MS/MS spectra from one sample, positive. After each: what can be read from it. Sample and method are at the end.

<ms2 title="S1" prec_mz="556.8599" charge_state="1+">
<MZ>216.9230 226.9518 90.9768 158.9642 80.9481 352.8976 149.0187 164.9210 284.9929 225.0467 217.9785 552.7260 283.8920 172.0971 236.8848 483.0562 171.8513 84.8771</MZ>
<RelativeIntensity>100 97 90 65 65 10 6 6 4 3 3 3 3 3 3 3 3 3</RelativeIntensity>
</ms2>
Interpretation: Reads as inorganic or metal-containing ion. Retention 0.7 min.

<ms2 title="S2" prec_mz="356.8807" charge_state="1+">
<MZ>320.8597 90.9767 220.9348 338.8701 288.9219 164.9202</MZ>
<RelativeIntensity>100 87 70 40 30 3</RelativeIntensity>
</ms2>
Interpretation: Reads as inorganic or metal-containing ion. Retention 0.7 min.

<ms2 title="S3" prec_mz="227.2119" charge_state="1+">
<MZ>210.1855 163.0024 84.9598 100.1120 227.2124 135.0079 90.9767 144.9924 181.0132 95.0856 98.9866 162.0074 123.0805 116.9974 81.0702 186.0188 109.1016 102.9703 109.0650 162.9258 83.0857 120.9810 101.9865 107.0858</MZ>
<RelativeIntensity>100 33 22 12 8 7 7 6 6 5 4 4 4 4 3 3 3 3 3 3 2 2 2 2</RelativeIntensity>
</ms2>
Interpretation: Ion C13H27N2O+, likely [M+H]+ of C13H26N2O; structure open. Retention 6.0 min.
Assigned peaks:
  227.2124: C13H27N2O+ (precursor)
  210.1855: C13H24NO+
  100.1120: C6H14N+
  95.0856: C7H11+

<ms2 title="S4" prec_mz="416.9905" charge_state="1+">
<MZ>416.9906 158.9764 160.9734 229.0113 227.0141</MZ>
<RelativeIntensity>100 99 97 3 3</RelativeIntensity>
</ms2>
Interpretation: Reads as inorganic or metal-containing ion. Retention 9.5 min.

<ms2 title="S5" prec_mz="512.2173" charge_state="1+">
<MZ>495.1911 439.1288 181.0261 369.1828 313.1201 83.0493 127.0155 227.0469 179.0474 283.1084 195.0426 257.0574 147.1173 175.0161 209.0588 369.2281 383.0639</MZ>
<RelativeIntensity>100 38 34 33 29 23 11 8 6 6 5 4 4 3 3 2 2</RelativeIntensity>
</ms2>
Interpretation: Losses from the precursor: NH3 to 495.1911. Fragments with one fitting formula: 83.0493 C5H7O+. Retention 9.8 min.

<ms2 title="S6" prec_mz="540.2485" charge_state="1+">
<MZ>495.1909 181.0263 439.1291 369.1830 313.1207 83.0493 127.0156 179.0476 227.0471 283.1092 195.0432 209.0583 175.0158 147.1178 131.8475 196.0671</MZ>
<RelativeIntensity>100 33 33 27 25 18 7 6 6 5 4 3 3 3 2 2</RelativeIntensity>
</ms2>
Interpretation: Losses from the precursor: C2H7N to 495.1909. Fragments with one fitting formula: 83.0493 C5H7O+. Retention 9.8 min.

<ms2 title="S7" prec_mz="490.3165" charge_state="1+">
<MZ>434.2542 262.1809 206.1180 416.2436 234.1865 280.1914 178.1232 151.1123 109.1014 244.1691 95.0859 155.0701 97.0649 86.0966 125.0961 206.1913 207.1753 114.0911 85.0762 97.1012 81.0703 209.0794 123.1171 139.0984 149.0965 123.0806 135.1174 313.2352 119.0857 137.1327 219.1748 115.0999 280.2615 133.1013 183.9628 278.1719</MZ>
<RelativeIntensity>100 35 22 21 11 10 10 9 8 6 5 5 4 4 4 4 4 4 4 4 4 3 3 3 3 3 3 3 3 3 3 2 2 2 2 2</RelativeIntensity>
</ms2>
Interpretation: Ion formula probably C28H44NO6+. Retention 11.0 min.
Assigned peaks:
  434.2542: C24H36NO6+
  416.2436: C24H34NO5+
  280.1914: C16H26NO3+
  262.1809: C16H24NO2+
  244.1691: C16H22NO+
  234.1865: C15H24NO+
  206.1913: C14H24N+
  206.1180: C12H16NO2+
  178.1232: C11H16NO+
  155.0701: C8H11O3+
  151.1123: C10H15O+
  125.0961: C8H13O+
  109.1014: C8H13+
  97.0649: C6H9O+
  95.0859: C7H11+
  86.0966: C5H12N+

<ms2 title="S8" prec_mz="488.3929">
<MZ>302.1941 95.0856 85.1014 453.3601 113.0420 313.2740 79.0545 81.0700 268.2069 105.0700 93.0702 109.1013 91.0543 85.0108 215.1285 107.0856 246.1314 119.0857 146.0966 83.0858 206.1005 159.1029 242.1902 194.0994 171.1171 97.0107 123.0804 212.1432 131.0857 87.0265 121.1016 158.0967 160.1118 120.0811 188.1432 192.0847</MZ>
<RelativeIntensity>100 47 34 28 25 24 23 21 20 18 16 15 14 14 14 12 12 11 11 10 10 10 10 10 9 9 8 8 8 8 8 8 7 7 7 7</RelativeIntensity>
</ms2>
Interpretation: Fragments with one fitting formula: 171.1171 C13H15+, 160.1118 C11H14N+, 158.0967 C11H12N+, 146.0966 C10H12N+, 131.0857 C10H11+, 123.0804 C8H11O+, 121.1016 C9H13+, 120.0811 C8H10N+, 119.0857 C9H11+, 109.1013 C8H13+, 107.0856 C8H11+, 105.0700 C8H9+, 95.0856 C7H11+, 93.0702 C7H9+, 91.0543 C7H7+, 85.1014 C6H13+, 83.0858 C6H11+, 81.0700 C6H9+, 79.0545 C6H7+. Candidate ion formulas, none certain: C31H54NOS+, score 0.11. Retention 11.6 min.

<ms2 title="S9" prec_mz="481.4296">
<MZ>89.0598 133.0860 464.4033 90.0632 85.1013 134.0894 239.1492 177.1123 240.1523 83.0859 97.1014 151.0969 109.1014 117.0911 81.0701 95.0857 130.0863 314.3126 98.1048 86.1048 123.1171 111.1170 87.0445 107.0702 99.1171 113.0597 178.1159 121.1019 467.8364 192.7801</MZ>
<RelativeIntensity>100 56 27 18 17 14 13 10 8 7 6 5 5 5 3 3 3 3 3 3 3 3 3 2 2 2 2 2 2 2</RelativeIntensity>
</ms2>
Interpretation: Tentatively 2-[2-[2-[2-(2-hexadecoxyethoxy)ethoxy]ethoxy]ethoxy]ethanol, CCCCCCCCCCCCCCCCOCCOCCOCCOCCOCCO or a related isomer (C26H54O6, [M+NH4]+). Class: Organooxygen compounds. What was isolated is the M+1 isotope of that ion. Retention 11.9 min.

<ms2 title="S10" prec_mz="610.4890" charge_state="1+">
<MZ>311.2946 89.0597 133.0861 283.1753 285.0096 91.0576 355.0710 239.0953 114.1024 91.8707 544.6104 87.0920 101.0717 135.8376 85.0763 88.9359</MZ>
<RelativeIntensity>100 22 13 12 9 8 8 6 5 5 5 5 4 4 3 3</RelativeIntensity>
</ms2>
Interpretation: Ion C32H68NO9+, likely [M+NH4]+ of C32H64O9; structure open. A better scan would help confirm this. Retention 12.0 min.
Assigned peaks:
  311.2946: C20H39O2+
  283.1753: C12H27O7+
Ranked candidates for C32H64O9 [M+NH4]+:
  CCCCCCCCCCCCCCCCCC(=O)OCCOCCOCCOCCOCCOCCOCCO: 0.47
  something else: 0.53

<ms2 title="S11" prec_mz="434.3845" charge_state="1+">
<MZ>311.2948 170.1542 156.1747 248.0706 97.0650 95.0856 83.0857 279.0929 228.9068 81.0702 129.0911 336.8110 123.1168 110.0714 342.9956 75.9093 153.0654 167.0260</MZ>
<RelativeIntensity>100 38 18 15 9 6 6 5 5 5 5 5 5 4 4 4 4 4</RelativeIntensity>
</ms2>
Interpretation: Ion formula probably C24H52NO5+. Some main peaks are unassigned, so the spectrum may be mixed. Retention 12.0 min.

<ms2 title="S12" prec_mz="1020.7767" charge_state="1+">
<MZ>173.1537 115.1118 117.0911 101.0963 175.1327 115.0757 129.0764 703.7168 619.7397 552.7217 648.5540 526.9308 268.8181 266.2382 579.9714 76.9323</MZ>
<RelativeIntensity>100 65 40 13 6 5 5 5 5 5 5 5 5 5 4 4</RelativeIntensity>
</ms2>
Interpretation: Ion formula probably C52H110NO17+. Retention 12.1 min.
Assigned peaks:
  175.1327: C9H19O3+
  173.1537: C10H21O2+
  117.0911: C6H13O2+
  115.1118: C7H15O+
  115.0757: C6H11O2+
  101.0963: C6H13O+
Ranked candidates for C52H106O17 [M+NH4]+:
  CCCCOCC(C)OCC(C)OCC(C)OCC(C)OCC(C)OCC(C)OCC(C)OCC(C)OCC(C)OCC(C)OCC(C)OCC(C)OCC(C)OCC(C)OCC(C)OCC(C)O: 0.43
  something else: 0.57

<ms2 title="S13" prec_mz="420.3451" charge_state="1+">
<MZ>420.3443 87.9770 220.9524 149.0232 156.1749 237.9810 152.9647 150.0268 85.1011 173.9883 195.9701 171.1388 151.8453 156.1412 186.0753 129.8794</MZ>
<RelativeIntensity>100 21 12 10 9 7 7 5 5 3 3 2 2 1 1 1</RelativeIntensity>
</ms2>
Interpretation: Ion formula C24H47NNaO3+; adduct and structure open. This ion alone may not settle the call. Retention 12.4 min.

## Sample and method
Source given for the study: environmental samples
Acquired on: Q Exactive
Study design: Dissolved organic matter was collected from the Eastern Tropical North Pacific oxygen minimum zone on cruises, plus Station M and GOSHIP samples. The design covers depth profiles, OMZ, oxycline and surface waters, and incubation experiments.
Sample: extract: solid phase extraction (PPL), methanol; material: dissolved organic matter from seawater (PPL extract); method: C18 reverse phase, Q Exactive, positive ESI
Study: Lab ETNP 2017 and 2018
